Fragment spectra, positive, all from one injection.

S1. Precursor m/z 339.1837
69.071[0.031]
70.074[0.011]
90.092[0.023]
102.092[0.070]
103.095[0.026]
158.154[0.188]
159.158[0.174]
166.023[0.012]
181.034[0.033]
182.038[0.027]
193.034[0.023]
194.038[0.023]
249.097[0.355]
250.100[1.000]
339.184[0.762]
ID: Small ions: 158.154 C9H20NO+, 102.092 C5H12NO+. Retention time: 1.6 min.

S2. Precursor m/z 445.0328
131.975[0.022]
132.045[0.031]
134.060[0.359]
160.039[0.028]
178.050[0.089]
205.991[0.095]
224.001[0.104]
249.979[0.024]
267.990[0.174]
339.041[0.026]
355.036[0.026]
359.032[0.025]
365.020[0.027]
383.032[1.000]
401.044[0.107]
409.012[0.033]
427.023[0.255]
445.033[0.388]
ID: Precursor loses H2O to 427.023, CO2 to 401.044. Retention time: 1.5 min.

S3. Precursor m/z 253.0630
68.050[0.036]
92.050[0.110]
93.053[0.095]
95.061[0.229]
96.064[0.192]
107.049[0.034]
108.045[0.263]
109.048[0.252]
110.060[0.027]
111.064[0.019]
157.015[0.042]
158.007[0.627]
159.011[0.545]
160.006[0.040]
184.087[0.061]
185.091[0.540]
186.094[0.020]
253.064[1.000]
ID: Small ions: 108.045 C6H6NO+, 107.049 C7H7O+, 95.061 C5H7N2+, 92.050 C6H6N+, 68.050 C4H6N+. Retention time: 1.4 min.

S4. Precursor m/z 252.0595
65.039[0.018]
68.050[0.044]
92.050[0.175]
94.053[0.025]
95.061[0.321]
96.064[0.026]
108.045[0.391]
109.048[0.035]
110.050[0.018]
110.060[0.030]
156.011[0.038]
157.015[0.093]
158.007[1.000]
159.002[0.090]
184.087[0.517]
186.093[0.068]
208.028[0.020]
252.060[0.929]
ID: Small ions: 95.061 C5H7N2+. Retention time: 1.4 min.

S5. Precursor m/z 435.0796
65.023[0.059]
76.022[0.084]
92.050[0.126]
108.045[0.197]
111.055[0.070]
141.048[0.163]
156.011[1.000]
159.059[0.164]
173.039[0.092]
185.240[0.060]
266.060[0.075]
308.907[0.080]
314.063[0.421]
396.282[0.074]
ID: Ranked ion formulas (unconfirmed): C26H15N2O3S+ 0.29; C18H19N4O5S2+ 0.15. Small ions: 111.055 C5H7N2O+, 108.045 C6H6NO+, 92.050 C6H6N+. Retention time: 0.9 min.

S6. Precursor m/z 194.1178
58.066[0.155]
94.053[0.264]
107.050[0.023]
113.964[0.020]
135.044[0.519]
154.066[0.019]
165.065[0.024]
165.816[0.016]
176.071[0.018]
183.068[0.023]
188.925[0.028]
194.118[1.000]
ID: Ion C11H16NO2+, likely [M+H]+ of C11H15NO2; structure open. This scan alone may not settle the call. Retention time: 1.1 min.
Fragment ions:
- m/z 194.118 C11H16NO2+ (precursor)
- m/z 135.044 C8H7O2+ (C3H9N lost)
- m/z 107.050 C7H7O+ (C4H9NO lost)
- m/z 58.066 C3H8N+

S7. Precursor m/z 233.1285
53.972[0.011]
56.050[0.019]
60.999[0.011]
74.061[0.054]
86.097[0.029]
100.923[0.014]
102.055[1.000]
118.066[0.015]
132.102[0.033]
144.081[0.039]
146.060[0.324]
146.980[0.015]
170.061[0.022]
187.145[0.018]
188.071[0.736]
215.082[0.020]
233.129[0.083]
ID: [M+H]+ of C13H16N2O2, probably 2-(dimethylamino)-3-(1H-indol-3-yl)propanoic acid, CN(C)C(Cc1c[nH]c2ccccc12)C(=O)O. Class: Indoles and derivatives. Retention time: 1.1 min.
Fragment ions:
- m/z 233.129 C13H17N2O2+ (precursor)
- m/z 188.071 C11H10NO2+ (C2H7N lost)
- m/z 146.060 C9H8NO+ (C4H9NO lost)
- m/z 102.055 C4H8NO2+
- m/z 74.061 C3H8NO+
Chance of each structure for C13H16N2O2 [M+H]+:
- 2-(dimethylamino)-3-(1H-indol-3-yl)propanoic acid, CN(C)C(Cc1c[nH]c2ccccc12)C(=O)O 0.77
- not listed 0.23

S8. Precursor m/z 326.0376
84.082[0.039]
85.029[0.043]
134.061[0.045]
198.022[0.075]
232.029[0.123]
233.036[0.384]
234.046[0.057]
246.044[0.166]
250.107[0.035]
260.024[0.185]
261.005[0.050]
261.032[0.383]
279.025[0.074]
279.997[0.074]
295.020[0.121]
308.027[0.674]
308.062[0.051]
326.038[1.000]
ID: [M+H]+ of C11H11N5O3S2, probably Urothion, CSc1c(C(O)CO)sc2nc3nc(N)[nH]c(=O)c3nc12. Class: Pteridines and derivatives. Retention time: 1.2 min.
Fragment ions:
- m/z 326.038 C11H12N5O3S2+ (precursor)
- m/z 308.027 C11H10N5O2S2+ (H2O lost)
- m/z 295.020 C10H9N5O2S2+•
- m/z 279.997 C9H6N5O2S2+ (C2H6O lost)
- m/z 279.025 C10H9N5OS2+•
- m/z 261.032 C10H7N5O2S+•
- m/z 260.024 C10H6N5O2S+ (CH6OS lost)
- m/z 233.036 C9H7N5OS+•
- m/z 232.029 C9H6N5OS+ (C2H6O2S lost)
- m/z 198.022 C8H8NO3S+
- m/z 134.061 C8H8NO+
- m/z 85.029 C4H5O2+
Chance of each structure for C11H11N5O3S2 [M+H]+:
- Urothion, CSc1c(C(O)CO)sc2nc3nc(N)[nH]c(=O)c3nc12 0.76
- not listed 0.24

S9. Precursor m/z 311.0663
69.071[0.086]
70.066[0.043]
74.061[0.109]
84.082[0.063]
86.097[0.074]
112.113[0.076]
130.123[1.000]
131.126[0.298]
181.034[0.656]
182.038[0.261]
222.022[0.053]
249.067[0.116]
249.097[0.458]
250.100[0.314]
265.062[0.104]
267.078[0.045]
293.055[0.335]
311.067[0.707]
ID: Ion formula probably C16H11N2O5+. Another ion of the same compound would help confirm this. Retention time: 1.1 min.

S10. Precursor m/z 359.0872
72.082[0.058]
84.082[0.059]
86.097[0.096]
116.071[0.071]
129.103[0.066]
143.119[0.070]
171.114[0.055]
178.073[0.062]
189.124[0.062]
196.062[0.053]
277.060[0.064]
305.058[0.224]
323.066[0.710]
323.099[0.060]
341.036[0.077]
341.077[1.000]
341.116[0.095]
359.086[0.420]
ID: Ranked ion formulas (unconfirmed): C17H15N2O7+ 0.78. If right, neutral C17H14N2O7, [M+H]+. Under C17H15N2O7+: main product ions: 341.077 C17H13N2O6+, 323.066 C17H11N2O5+. Precursor loses H2O to 341.077, 2 H2O to 323.066. Retention time: 1.3 min.

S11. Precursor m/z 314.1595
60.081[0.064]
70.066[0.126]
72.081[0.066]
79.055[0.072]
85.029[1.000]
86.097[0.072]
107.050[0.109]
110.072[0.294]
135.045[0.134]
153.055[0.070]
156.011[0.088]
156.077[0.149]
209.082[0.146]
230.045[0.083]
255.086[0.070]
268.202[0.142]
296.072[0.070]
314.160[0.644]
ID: Ion C15H24NO6+, likely [M+H]+ of C15H23NO6; structure open. Class: Fatty Acyls. Retention time: 1.0 min.
Fragment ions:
- m/z 314.160 C15H24NO6+ (precursor)
- m/z 255.086 C12H15O6+ (C3H9N lost)
- m/z 209.082 C11H13O4+
- m/z 153.055 C8H9O3+
- m/z 135.045 C8H7O2+
- m/z 107.050 C7H7O+
- m/z 86.097 C5H12N+
- m/z 85.029 C4H5O2+
- m/z 79.055 C6H7+
- m/z 72.081 C4H10N+
- m/z 70.066 C4H8N+
- m/z 60.081 C3H10N+

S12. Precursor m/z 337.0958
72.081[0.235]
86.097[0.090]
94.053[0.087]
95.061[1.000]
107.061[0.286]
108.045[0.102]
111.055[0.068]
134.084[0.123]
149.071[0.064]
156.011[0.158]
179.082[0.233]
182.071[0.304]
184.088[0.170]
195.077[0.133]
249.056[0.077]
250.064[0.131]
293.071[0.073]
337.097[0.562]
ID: Ion formula probably C14H17N4O4S+. Retention time: 1.0 min.
Fragment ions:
- m/z 337.097 C14H17N4O4S+ (precursor)
- m/z 293.071 C12H13N4O3S+ (C2H4O lost)
- m/z 250.064 C11H12N3O2S+ (C3H5NO2 lost)
- m/z 195.077 C9H11N2O3+
- m/z 184.088 C11H10N3+
- m/z 182.071 C11H8N3+
- m/z 179.082 C9H11N2O2+
- m/z 156.011 C6H6NO2S+
- m/z 149.071 C8H9N2O+
- m/z 134.084 C8H10N2+•
- m/z 111.055 C5H7N2O+
- m/z 108.045 C6H6NO+
- m/z 107.061 C6H7N2+
- m/z 95.061 C5H7N2+
- m/z 86.097 C5H12N+
- m/z 72.081 C4H10N+

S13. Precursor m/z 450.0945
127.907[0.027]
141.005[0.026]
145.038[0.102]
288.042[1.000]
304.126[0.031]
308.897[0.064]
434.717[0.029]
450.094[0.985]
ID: Ion formula probably C17H21N3NaO8S+. Another ion of the same compound would help confirm this. Retention time: 1.2 min.
Fragment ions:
- m/z 450.094 C17H21N3NaO8S+ (precursor)
- m/z 288.042 C11H11N3NaO3S+
- m/z 145.038 C6H6N2NaO+

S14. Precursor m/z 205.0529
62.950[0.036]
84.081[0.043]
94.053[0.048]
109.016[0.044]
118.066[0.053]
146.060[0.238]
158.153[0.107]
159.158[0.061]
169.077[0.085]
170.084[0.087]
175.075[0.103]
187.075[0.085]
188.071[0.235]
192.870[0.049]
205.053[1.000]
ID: Precursor loses HCl to 169.077. Small ions: 169.077 C11H9N2+. Retention time: 1.2 min.

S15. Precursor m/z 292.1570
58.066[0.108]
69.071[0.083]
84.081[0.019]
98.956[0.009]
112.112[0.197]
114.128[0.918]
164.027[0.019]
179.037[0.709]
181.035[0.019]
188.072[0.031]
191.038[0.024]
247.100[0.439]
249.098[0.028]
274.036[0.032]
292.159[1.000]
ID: [M+H]+ of C16H22ClN3, probably Desethylchloroquine, CCNCCCC(C)Nc1ccnc2cc(Cl)ccc12. Class: Quinolines and derivatives. Retention time: 1.3 min.
Fragment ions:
- m/z 292.159 C16H23ClN3+ (precursor)
- m/z 247.100 C14H16ClN2+ (C2H7N lost)
- m/z 179.037 C9H8ClN2+
- m/z 114.128 C7H16N+
- m/z 112.112 C7H14N+
- m/z 69.071 C5H9+
- m/z 58.066 C3H8N+
Chance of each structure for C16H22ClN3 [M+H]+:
- Desethylchloroquine, CCNCCCC(C)Nc1ccnc2cc(Cl)ccc12 0.77
- CC(CCCN(C)C)Nc1ccnc2cc(Cl)ccc12 0.03
- not listed 0.20

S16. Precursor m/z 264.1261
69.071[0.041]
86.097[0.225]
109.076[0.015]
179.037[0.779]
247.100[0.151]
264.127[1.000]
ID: [M+H]+ of C14H18ClN3, probably Didesethyl Chloroquine, CC(CCCN)Nc1ccnc2cc(Cl)ccc12. Class: Quinolines and derivatives. Retention time: 1.3 min.
Fragment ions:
- m/z 264.127 C14H19ClN3+ (precursor)
- m/z 247.100 C14H16ClN2+ (NH3 lost)
- m/z 179.037 C9H8ClN2+ (C5H11N lost)
- m/z 86.097 C5H12N+
- m/z 69.071 C5H9+
Chance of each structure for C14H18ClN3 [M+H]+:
- Didesethyl Chloroquine, CC(CCCN)Nc1ccnc2cc(Cl)ccc12 0.84
- not listed 0.16

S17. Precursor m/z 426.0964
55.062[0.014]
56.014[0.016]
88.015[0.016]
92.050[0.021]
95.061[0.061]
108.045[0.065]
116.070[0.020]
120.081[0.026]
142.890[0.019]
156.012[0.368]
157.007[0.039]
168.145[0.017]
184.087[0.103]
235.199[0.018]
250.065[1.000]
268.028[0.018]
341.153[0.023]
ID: Ion C17H20N3O8S+, likely [M+H]+ of C17H19N3O8S; structure open. Retention time: 1.8 min.
Fragment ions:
- m/z 250.065 C11H12N3O2S+
- m/z 184.087 C11H10N3+
- m/z 156.012 C6H6NO2S+
- m/z 108.045 C6H6NO+
- m/z 95.061 C5H7N2+
Chance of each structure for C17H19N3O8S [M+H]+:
- Nc1ccc(S(=O)(=O)N(c2ccccn2)C2OC(C(=O)O)C(O)C(O)C2O)cc1 0.47
- O=C(O)C1OC(Nc2ccc(S(=O)(=O)Nc3ccccn3)cc2)C(O)C(O)C1O 0.06
- not listed 0.47

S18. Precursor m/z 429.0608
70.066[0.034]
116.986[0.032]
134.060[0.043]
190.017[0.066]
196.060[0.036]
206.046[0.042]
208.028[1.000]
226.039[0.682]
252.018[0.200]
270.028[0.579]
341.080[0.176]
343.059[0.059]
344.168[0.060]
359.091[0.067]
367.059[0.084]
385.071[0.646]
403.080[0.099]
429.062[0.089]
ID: Precursor loses CO2 to 385.071. Retention time: 1.5 min.

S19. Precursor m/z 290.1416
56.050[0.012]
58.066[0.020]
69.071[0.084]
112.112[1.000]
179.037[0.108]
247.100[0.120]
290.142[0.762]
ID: Ion formula C16H21ClN3+; adduct and structure open. Class: Quinolines and derivatives. Retention time: 1.6 min.
Fragment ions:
- m/z 290.142 C16H21ClN3+ (precursor)
- m/z 247.100 C14H16ClN2+ (C2H5N lost)
- m/z 179.037 C9H8ClN2+
- m/z 112.112 C7H14N+
- m/z 69.071 C5H9+
Chance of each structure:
- Cletoquine, CC(CCCNCCO)Nc1ccnc2cc(Cl)ccc12 as [M+H-H2O]+ 0.30
- C=CNCCCC(C)Nc1ccnc2cc(Cl)ccc12 as [M+H]+ (in silico) 0.05
- not listed 0.65

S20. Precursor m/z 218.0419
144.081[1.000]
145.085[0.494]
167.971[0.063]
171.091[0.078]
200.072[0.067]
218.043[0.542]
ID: Ion formula probably C9H9NNaO4+. Another ion of the same compound would help confirm this. Some main peaks are unassigned, so the spectrum may be mixed. Retention time: 1.4 min.

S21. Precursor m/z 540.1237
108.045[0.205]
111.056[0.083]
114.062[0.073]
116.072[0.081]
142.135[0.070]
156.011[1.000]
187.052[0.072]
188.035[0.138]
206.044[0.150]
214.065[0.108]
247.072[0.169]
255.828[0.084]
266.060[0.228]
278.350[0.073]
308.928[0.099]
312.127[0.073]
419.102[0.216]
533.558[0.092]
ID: Ion C21H26N5O8S2+, likely [M+H]+ of C21H25N5O8S2; structure open. Retention time: 1.8 min.
Fragment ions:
- m/z 312.127 C15H22NO4S+
- m/z 247.072 C12H11N2O4+
- m/z 206.044 C10H8NO4+
- m/z 156.011 C6H6NO2S+
- m/z 142.135 C7H16N3+
- m/z 116.072 C5H10NO2+
- m/z 111.056 C5H7N2O+
- m/z 108.045 C6H6NO+

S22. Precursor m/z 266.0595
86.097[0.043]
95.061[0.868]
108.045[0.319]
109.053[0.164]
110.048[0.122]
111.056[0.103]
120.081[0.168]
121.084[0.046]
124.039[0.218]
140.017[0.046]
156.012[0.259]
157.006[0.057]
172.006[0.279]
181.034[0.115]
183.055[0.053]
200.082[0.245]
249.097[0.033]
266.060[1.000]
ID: [M+H]+ of C11H11N3O3S; a weak lead is 3-amino-4-hydroxy-N-pyridin-2-ylbenzenesulfonamide, Nc1cc(S(=O)(=O)Nc2ccccn2)ccc1O or something close to it. Retention time: 1.3 min.
Fragment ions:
- m/z 266.060 C11H12N3O3S+ (precursor)
- m/z 200.082 C11H10N3O+ (H2O2S lost)
- m/z 183.055 C11H7N2O+ (H5NO2S lost)
- m/z 172.006 C6H6NO3S+ (C5H6N2 lost)
- m/z 157.006 C5H5N2O2S+
- m/z 156.012 C6H6NO2S+
- m/z 140.017 C6H6NOS+
- m/z 124.039 C6H6NO2+
- m/z 120.081 C8H10N+
- m/z 111.056 C5H7N2O+
- m/z 110.048 C5H6N2O+•
- m/z 109.053 C6H7NO+•
- m/z 108.045 C6H6NO+
- m/z 95.061 C5H7N2+
Chance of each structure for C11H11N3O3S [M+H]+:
- 4-amino-3-hydroxy-N-pyridin-2-ylbenzenesulfonamide, Nc1ccc(S(=O)(=O)Nc2ccccn2)cc1O 0.30
- 3-amino-4-hydroxy-N-pyridin-2-ylbenzenesulfonamide, Nc1cc(S(=O)(=O)Nc2ccccn2)ccc1O 0.29
- not listed 0.41

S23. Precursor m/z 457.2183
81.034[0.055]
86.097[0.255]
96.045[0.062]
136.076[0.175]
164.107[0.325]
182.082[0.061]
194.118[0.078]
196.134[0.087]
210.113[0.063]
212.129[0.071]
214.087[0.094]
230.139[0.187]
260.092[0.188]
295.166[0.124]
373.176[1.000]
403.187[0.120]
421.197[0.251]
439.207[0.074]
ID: Ion C21H33N2O9+, likely [M+H]+ of C21H32N2O9; structure open. Class: Carboxylic acids and derivatives. Retention time: 1.1 min.
Fragment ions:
- m/z 421.197 C21H29N2O7+ (2 H2O lost)
- m/z 403.187 C21H27N2O6+ (3 H2O lost)
- m/z 373.176 C20H25N2O5+ (CH8O4 lost)
- m/z 295.166 C15H23N2O4+
- m/z 230.139 C11H20NO4+
- m/z 214.087 C13H12NO2+
- m/z 212.129 C11H18NO3+
- m/z 210.113 C11H16NO3+
- m/z 196.134 C11H18NO2+
- m/z 194.118 C11H16NO2+
- m/z 182.082 C9H12NO3+
- m/z 164.107 C10H14NO+
- m/z 136.076 C8H10NO+
- m/z 96.045 C5H6NO+
- m/z 86.097 C5H12N+
- m/z 81.034 C5H5O+

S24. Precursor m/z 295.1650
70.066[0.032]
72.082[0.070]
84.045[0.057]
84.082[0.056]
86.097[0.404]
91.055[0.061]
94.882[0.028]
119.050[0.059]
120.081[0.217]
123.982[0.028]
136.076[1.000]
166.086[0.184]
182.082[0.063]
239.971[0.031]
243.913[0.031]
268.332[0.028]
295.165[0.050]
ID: Likely H-Tyr-Leu-OH, CC(C)CC(NC(=O)C(N)Cc1ccc(O)cc1)C(=O)O or a close isomer (C15H22N2O4, [M+H]+). Class: Carboxylic acids and derivatives. Retention time: 1.2 min.
Fragment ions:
- m/z 295.165 C15H23N2O4+ (precursor)
- m/z 182.082 C9H12NO3+
- m/z 166.086 C9H12NO2+
- m/z 136.076 C8H10NO+
- m/z 120.081 C8H10N+
- m/z 119.050 C8H7O+
- m/z 91.055 C7H7+
- m/z 86.097 C5H12N+
- m/z 84.082 C5H10N+
- m/z 84.045 C4H6NO+
- m/z 72.082 C4H10N+
Chance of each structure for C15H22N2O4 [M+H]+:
- H-Tyr-Ile-OH, CCC(C)C(NC(=O)C(N)Cc1ccc(O)cc1)C(=O)O 0.14
- H-Tyr-Leu-OH, CC(C)CC(NC(=O)C(N)Cc1ccc(O)cc1)C(=O)O 0.13
- not listed 0.73

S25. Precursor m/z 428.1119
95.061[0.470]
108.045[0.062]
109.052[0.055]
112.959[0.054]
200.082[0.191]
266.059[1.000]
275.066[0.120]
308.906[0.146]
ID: Ranked ion formulas (unconfirmed): C17H22N3O8S+ 0.79; C20H19ClN5O4+ 0.11. If right, neutral C17H21N3O8S, [M+H]+. Under C17H22N3O8S+: peaks explained: 275.066 C13H11N2O5+, 266.059 C11H12N3O3S+, 200.082 C11H10N3O+, 108.045 C6H6NO+, 95.061 C5H7N2+. Precursor loses C6H10O5 to 266.059. Retention time: 1.2 min.

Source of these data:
Organism: Homo sapiens
Acquired on: Q Exactive
Treatment: anti-inflammatory diet
Extract: methanol-water (1:1)
Method: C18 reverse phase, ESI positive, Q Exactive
Material: feces
Clinical group: rheumatoid arthritis
Time: visit T1
Project: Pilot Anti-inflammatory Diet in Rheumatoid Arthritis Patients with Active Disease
Tags: rheumatoid arthritis, diet
